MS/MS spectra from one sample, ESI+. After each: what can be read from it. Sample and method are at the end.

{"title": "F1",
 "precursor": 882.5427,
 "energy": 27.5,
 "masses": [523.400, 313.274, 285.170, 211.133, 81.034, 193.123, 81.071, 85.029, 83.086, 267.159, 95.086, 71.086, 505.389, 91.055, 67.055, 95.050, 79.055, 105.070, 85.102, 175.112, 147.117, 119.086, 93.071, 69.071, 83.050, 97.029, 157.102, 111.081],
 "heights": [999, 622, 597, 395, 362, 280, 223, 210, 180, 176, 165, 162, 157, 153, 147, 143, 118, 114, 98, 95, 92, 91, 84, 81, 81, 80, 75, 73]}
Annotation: Ion C43H80NO17+, likely [M+NH4]+ of C43H76O17; structure open. Estimated probability 0.81.
Peak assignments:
67.055 C5H7+
69.071 C5H9+
71.086 C5H11+
79.055 C6H7+
81.034 C5H5O+
81.071 C6H9+
83.050 C5H7O+
83.086 C6H11+
85.029 C4H5O2+
85.102 C6H13+
91.055 C7H7+
93.071 C7H9+
95.050 C6H7O+
95.086 C7H11+
97.029 C5H5O2+
105.070 C8H9+
111.081 C7H11O+
119.086 C9H11+
147.117 C11H15+
157.102 C12H13+
175.112 C12H15O+
193.123 C12H17O2+
211.133 C12H19O3+
267.159 C15H23O4+
285.170 C15H25O5+
313.274 C19H37O3+
505.389 C31H53O5+
523.400 C31H55O6+

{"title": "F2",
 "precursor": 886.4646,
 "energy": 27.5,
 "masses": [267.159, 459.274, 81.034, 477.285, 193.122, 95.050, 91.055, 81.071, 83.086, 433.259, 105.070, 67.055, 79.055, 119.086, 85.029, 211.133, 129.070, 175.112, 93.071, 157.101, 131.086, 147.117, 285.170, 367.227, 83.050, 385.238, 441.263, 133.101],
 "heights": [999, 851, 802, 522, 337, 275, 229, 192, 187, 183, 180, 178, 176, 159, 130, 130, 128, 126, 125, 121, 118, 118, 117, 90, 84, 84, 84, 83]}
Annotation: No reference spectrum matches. No formula scored well. By mass alone: 157.101 C12H13+, 147.117 C11H15+, 133.101 C10H13+, 131.086 C10H11+, 129.070 C10H9+, 119.086 C9H11+, 105.070 C8H9+, 95.050 C6H7O+, 93.071 C7H9+, 91.055 C7H7+, 85.029 C4H5O2+, 83.086 C6H11+, 83.050 C5H7O+, 81.071 C6H9+, 81.034 C5H5O+, 79.055 C6H7+. Commonly read as 91.055 (benzyl or tropylium), though other structures fit.

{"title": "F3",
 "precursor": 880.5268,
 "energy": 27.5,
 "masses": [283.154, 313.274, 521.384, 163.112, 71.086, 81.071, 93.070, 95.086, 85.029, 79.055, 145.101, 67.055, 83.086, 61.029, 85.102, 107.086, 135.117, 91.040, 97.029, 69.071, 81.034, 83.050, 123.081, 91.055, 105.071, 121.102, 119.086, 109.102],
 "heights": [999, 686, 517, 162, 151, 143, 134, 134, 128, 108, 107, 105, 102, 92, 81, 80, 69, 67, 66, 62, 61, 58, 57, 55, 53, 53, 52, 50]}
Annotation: Ion C43H78NO17+, likely [M+NH4]+ of C43H74O17; structure open. Estimated probability 0.77.
Peak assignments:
61.029 C2H5O2+
67.055 C5H7+
69.071 C5H9+
71.086 C5H11+
79.055 C6H7+
81.034 C5H5O+
81.071 C6H9+
83.050 C5H7O+
83.086 C6H11+
85.029 C4H5O2+
85.102 C6H13+
91.040 C3H7O3+
91.055 C7H7+
93.070 C7H9+
95.086 C7H11+
97.029 C5H5O2+
105.071 C8H9+
107.086 C8H11+
109.102 C8H13+
119.086 C9H11+
121.102 C9H13+
123.081 C8H11O+
135.117 C10H15+
145.101 C11H13+
163.112 C11H15O+
283.154 C15H23O5+
313.274 C19H37O3+
521.384 C31H53O6+

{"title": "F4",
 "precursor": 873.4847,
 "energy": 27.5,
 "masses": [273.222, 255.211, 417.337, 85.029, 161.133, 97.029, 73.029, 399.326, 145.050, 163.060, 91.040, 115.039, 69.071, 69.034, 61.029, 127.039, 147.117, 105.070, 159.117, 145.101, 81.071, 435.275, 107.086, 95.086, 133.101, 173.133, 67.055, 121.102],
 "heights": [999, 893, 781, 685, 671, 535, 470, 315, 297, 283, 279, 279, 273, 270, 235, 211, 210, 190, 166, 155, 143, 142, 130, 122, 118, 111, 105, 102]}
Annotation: Tentatively CC1CCC2(OC1)OC1CC3C4CCC5CC(OC6OC(COC7OCC(O)C(O)C7O)C(OC7OC(CO)C(O)C(O)C7O)C(O)C6O)CCC5(C)C4CCC3(C)C1C2C or a related isomer (C44H72O17, [M+H]+). Estimated probability 0.51.
Peak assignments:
61.029 C2H5O2+
67.055 C5H7+
69.034 C4H5O+
69.071 C5H9+
73.029 C3H5O2+
81.071 C6H9+
85.029 C4H5O2+
91.040 C3H7O3+
95.086 C7H11+
97.029 C5H5O2+
105.070 C8H9+
107.086 C8H11+
115.039 C5H7O3+
121.102 C9H13+
127.039 C6H7O3+
133.101 C10H13+
145.050 C6H9O4+
145.101 C11H13+
147.117 C11H15+
159.117 C12H15+
161.133 C12H17+
163.060 C6H11O5+
173.133 C13H17+
255.211 C19H27+
273.222 C19H29O+
399.326 C27H43O2+
417.337 C27H45O3+
435.275 C25H39O6+

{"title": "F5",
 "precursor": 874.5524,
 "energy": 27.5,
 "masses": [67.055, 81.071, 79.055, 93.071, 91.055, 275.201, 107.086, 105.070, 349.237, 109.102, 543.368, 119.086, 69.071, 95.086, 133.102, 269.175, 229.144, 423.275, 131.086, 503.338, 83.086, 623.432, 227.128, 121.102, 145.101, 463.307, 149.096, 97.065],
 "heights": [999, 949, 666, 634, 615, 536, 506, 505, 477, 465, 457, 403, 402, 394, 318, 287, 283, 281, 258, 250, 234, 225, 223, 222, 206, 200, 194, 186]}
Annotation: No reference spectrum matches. No formula scored well. By mass alone: 149.096 C10H13O+, 145.101 C11H13+, 133.102 C10H13+, 131.086 C10H11+, 121.102 C9H13+, 119.086 C9H11+, 109.102 C8H13+, 107.086 C8H11+, 105.070 C8H9+, 97.065 C6H9O+, 95.086 C7H11+, 93.071 C7H9+, 91.055 C7H7+, 83.086 C6H11+, 81.071 C6H9+. Commonly read as 91.055 (benzyl or tropylium), though other structures fit.

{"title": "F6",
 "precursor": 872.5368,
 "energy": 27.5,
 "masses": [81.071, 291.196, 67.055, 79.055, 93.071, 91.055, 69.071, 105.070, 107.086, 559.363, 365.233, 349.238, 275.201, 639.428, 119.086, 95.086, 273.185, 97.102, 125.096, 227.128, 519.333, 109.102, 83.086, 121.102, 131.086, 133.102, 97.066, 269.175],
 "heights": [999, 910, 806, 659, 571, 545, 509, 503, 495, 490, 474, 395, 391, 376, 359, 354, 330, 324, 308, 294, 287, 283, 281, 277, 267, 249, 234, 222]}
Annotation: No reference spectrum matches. No formula scored well. By mass alone: 133.102 C10H13+, 131.086 C10H11+, 125.096 C8H13O+, 121.102 C9H13+, 119.086 C9H11+, 109.102 C8H13+, 107.086 C8H11+, 105.070 C8H9+, 97.102 C7H13+, 97.066 C6H9O+, 95.086 C7H11+, 93.071 C7H9+, 91.055 C7H7+, 83.086 C6H11+, 81.071 C6H9+. Commonly read as 91.055 (benzyl or tropylium), though other structures fit.

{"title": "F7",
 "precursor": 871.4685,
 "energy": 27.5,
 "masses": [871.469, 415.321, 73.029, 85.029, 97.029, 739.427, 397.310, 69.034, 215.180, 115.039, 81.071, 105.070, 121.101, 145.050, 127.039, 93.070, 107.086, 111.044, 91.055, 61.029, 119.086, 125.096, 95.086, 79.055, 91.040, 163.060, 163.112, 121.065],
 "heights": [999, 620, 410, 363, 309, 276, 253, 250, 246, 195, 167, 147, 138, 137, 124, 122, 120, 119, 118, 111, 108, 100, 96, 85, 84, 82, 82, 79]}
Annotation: Tentatively Capsicoside C3, CC1CCC2(OC1)OC1CC3C4CC=C5CC(OC6OC(CO)C(OC7OC(CO)C(O)C(OC8OCC(O)C(O)C8O)C7O)C(O)C6O)CCC5(C)C4CCC3(C)C1C2C or a related isomer (C44H70O17, [M+H]+). Estimated probability 0.51.
Chance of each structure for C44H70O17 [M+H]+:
CC1=C(CCC(C)COC2OC(CO)C(O)C(O)C2O)OC2CC3C4CC=C5CC(OC6OC(CO)C(OC7OCC(O)C(O)C7O)C(O)C6O)CCC5(C)C4CCC3(C)C12 (0.05)
Capsicoside C3, CC1CCC2(OC1)OC1CC3C4CC=C5CC(OC6OC(CO)C(OC7OC(CO)C(O)C(OC8OCC(O)C(O)C8O)C7O)C(O)C6O)CCC5(C)C4CCC3(C)C1C2C (0.03)
CC1CCC2(OC1)OC1CC3C4CC=C5CC(OC6OC(COC7OC(CO)C(O)C7O)C(O)C(OC7OC(CO)C(O)C(O)C7O)C6O)CCC5(C)C4CCC3(C)C1C2C (0.03)
something else (0.89)
Peak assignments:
61.029 C2H5O2+
69.034 C4H5O+
73.029 C3H5O2+
79.055 C6H7+
81.071 C6H9+
85.029 C4H5O2+
91.040 C3H7O3+
91.055 C7H7+
93.070 C7H9+
95.086 C7H11+
97.029 C5H5O2+
105.070 C8H9+
107.086 C8H11+
111.044 C6H7O2+
115.039 C5H7O3+
119.086 C9H11+
121.065 C8H9O+
121.101 C9H13+
125.096 C8H13O+
127.039 C6H7O3+
145.050 C6H9O4+
163.060 C6H11O5+
163.112 C11H15O+
215.180 C16H23+
397.310 C27H41O2+
415.321 C27H43O3+
739.427 C39H63O13+
871.469 C44H71O17+ precursor

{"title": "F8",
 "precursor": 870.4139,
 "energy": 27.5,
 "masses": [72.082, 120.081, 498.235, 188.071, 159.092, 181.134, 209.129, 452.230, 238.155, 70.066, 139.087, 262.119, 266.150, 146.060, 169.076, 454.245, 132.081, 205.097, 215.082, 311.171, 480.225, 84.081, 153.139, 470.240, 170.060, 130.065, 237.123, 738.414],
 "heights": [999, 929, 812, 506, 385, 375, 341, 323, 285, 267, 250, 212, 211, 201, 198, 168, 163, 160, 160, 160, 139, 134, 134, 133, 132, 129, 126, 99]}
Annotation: Best ion formula, uncertain: C44H56N9O10+. Estimated probability 0.57.
Peak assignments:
70.066 C4H8N+
72.082 C4H10N+
84.081 C5H10N+
120.081 C8H10N+
130.065 C9H8N+
132.081 C9H10N+
139.087 C7H11N2O+
146.060 C9H8NO+
153.139 C9H17N2+
159.092 C10H11N2+
169.076 C11H9N2+
170.060 C11H8NO+
181.134 C10H17N2O+
188.071 C11H10NO2+
205.097 C11H13N2O2+
209.129 C11H17N2O2+
215.082 C12H11N2O2+
237.123 C10H15N5O2+•
238.155 C12H20N3O2+
262.119 C13H16N3O3+
266.150 C13H20N3O3+

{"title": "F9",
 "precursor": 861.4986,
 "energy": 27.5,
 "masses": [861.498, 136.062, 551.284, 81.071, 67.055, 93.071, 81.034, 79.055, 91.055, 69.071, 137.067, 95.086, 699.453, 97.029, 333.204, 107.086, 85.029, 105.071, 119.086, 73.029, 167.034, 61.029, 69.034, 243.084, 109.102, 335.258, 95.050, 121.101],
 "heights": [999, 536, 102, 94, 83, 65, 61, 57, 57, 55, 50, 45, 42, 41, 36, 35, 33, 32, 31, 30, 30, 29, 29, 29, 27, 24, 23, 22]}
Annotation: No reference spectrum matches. No formula scored well. By mass alone: 136.062 C5H6N5+, 119.086 C9H11+, 109.102 C8H13+, 107.086 C8H11+, 105.071 C8H9+, 97.029 C5H5O2+, 95.086 C7H11+, 93.071 C7H9+, 91.055 C7H7+, 85.029 C4H5O2+, 81.071 C6H9+. Commonly read as 136.062 (protonated adenine), though other structures fit.

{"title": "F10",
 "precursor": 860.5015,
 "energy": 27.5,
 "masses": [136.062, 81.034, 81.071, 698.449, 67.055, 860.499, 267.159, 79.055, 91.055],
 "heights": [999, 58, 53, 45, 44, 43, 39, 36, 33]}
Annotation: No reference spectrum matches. No formula scored well. By mass alone: 136.062 C5H6N5+, 81.071 C6H9+, 81.034 C5H5O+. Commonly read as 136.062 (protonated adenine), though other structures fit.

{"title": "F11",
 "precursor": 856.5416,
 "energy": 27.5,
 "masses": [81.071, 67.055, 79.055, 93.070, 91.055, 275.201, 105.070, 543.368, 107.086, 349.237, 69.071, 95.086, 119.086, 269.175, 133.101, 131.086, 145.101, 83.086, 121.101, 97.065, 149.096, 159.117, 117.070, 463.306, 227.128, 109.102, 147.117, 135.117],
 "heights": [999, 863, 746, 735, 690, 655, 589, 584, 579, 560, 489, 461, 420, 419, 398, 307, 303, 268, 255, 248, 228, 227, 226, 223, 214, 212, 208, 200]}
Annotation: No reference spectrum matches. No formula scored well. By mass alone: 159.117 C12H15+, 149.096 C10H13O+, 147.117 C11H15+, 145.101 C11H13+, 135.117 C10H15+, 133.101 C10H13+, 131.086 C10H11+, 121.101 C9H13+, 119.086 C9H11+, 117.070 C9H9+, 109.102 C8H13+, 107.086 C8H11+, 105.070 C8H9+, 97.065 C6H9O+, 95.086 C7H11+, 93.070 C7H9+, 91.055 C7H7+, 83.086 C6H11+, 81.071 C6H9+, 79.055 C6H7+. Commonly read as 91.055 (benzyl or tropylium), though other structures fit.

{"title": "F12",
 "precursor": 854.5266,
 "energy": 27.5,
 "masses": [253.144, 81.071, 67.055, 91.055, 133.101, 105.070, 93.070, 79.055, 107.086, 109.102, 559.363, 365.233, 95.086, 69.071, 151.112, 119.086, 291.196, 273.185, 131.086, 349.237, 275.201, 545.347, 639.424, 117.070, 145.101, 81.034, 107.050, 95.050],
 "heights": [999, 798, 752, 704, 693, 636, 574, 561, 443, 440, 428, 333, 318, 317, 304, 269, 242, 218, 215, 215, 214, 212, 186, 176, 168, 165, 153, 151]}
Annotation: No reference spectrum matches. No formula scored well. By mass alone: 151.112 C10H15O+, 145.101 C11H13+, 133.101 C10H13+, 131.086 C10H11+, 119.086 C9H11+, 117.070 C9H9+, 109.102 C8H13+, 107.086 C8H11+, 107.050 C7H7O+, 105.070 C8H9+, 95.086 C7H11+, 95.050 C6H7O+, 93.070 C7H9+, 91.055 C7H7+, 81.071 C6H9+, 81.034 C5H5O+, 79.055 C6H7+. Commonly read as 91.055 (benzyl or tropylium), though other structures fit.

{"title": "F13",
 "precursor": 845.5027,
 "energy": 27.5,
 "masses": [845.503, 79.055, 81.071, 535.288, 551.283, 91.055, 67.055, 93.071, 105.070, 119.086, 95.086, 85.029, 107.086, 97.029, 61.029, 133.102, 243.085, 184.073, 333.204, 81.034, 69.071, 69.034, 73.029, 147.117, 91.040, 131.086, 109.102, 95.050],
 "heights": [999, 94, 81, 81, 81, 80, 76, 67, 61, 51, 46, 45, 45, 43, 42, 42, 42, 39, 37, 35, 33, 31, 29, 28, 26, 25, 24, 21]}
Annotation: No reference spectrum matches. No formula scored well. By mass alone: 147.117 C11H15+, 133.102 C10H13+, 131.086 C10H11+, 119.086 C9H11+, 109.102 C8H13+, 107.086 C8H11+, 105.070 C8H9+, 97.029 C5H5O2+, 95.086 C7H11+, 93.071 C7H9+, 91.055 C7H7+, 85.029 C4H5O2+, 81.034 C5H5O+. Commonly read as 91.055 (benzyl or tropylium), though other structures fit.

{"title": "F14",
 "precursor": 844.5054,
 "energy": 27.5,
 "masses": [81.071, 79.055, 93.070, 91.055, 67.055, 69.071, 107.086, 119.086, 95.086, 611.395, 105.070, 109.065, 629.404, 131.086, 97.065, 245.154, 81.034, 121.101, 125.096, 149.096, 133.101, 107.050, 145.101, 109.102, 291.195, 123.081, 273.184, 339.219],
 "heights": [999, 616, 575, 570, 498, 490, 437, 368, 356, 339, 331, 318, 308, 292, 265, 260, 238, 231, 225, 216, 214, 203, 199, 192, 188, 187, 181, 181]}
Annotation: Ion C43H74NO15+, likely [M+NH4]+ of C43H70O15; structure open. Estimated probability 0.76.
Peak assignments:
67.055 C5H7+
69.071 C5H9+
79.055 C6H7+
81.034 C5H5O+
81.071 C6H9+
91.055 C7H7+
93.070 C7H9+
95.086 C7H11+
97.065 C6H9O+
105.070 C8H9+
107.050 C7H7O+
107.086 C8H11+
109.065 C7H9O+
109.102 C8H13+
119.086 C9H11+
121.101 C9H13+
123.081 C8H11O+
125.096 C8H13O+
131.086 C10H11+
133.101 C10H13+
145.101 C11H13+
149.096 C10H13O+
245.154 C16H21O2+
339.219 C19H31O5+

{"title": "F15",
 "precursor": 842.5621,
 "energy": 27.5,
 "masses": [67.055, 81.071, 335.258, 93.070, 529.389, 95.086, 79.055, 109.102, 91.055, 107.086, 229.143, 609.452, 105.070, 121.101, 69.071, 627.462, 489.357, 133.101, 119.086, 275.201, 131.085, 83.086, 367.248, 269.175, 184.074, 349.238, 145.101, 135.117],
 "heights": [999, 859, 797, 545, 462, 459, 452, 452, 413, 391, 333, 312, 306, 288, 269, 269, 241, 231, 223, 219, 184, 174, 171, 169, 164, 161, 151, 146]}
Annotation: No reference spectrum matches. No formula scored well. By mass alone: 145.101 C11H13+, 135.117 C10H15+, 133.101 C10H13+, 131.085 C10H11+, 121.101 C9H13+, 119.086 C9H11+, 109.102 C8H13+, 107.086 C8H11+, 105.070 C8H9+, 95.086 C7H11+, 93.070 C7H9+, 91.055 C7H7+, 83.086 C6H11+, 81.071 C6H9+, 79.055 C6H7+. Commonly read as 91.055 (benzyl or tropylium), though other structures fit.

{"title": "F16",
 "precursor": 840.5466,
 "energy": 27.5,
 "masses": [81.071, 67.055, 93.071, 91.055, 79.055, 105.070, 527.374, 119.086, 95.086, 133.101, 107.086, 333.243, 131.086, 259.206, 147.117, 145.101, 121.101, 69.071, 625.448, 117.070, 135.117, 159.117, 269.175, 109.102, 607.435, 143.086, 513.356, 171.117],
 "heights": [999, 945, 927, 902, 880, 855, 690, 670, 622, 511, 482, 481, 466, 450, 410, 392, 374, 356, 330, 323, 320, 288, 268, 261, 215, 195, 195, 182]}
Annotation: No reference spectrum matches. No formula scored well. By mass alone: 171.117 C13H15+, 159.117 C12H15+, 147.117 C11H15+, 145.101 C11H13+, 143.086 C11H11+, 135.117 C10H15+, 133.101 C10H13+, 131.086 C10H11+, 121.101 C9H13+, 119.086 C9H11+, 117.070 C9H9+, 109.102 C8H13+, 107.086 C8H11+, 105.070 C8H9+, 95.086 C7H11+, 93.071 C7H9+, 91.055 C7H7+, 81.071 C6H9+. Commonly read as 91.055 (benzyl or tropylium), though other structures fit.

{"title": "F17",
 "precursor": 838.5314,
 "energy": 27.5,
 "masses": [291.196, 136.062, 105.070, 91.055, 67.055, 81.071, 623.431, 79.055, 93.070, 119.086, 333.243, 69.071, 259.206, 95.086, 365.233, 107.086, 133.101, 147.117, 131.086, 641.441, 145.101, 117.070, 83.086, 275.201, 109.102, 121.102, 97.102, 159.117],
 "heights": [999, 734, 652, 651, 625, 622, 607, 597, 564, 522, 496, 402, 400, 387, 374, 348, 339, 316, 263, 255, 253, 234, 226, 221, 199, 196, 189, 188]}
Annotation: Best ion formula, uncertain: C45H76NO13+. Estimated probability 0.56.
Peak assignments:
67.055 C5H7+
69.071 C5H9+
79.055 C6H7+
81.071 C6H9+
83.086 C6H11+
91.055 C7H7+
93.070 C7H9+
95.086 C7H11+
97.102 C7H13+
105.070 C8H9+
107.086 C8H11+
109.102 C8H13+
117.070 C9H9+
119.086 C9H11+
121.102 C9H13+
131.086 C10H11+
133.101 C10H13+
145.101 C11H13+
147.117 C11H15+
159.117 C12H15+
259.206 C18H27O+
275.201 C18H27O2+
291.196 C18H27O3+
333.243 C21H33O3+
365.233 C21H33O5+
641.441 C39H61O7+

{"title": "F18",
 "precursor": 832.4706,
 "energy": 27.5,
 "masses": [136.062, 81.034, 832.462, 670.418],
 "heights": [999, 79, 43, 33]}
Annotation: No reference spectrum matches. No formula scored well. By mass alone: 136.062 C5H6N5+, 81.034 C5H5O+. Commonly read as 136.062 (protonated adenine), though other structures fit.

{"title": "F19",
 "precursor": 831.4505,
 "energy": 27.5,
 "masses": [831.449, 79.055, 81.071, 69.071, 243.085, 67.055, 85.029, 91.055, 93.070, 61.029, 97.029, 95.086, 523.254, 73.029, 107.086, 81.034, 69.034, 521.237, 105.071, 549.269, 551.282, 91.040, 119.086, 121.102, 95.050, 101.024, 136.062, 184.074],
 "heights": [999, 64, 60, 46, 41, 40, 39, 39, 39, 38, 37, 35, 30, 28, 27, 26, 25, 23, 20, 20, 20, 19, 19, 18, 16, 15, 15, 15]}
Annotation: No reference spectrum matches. No formula scored well. By mass alone: 136.062 C5H6N5+, 121.102 C9H13+, 119.086 C9H11+, 107.086 C8H11+, 105.071 C8H9+, 101.024 C4H5O3+, 97.029 C5H5O2+, 95.086 C7H11+, 95.050 C6H7O+, 93.070 C7H9+, 91.055 C7H7+, 91.040 C3H7O3+, 85.029 C4H5O2+, 81.071 C6H9+, 81.034 C5H5O+. Commonly read as 136.062 (protonated adenine), 91.055 (benzyl or tropylium), though other structures fit.

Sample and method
Source given for the study: Solanum nigrum
MS platform: Q Exactive
Title: Reference metabolome of Solanum nigrum, several tissues, redundant spectra removed
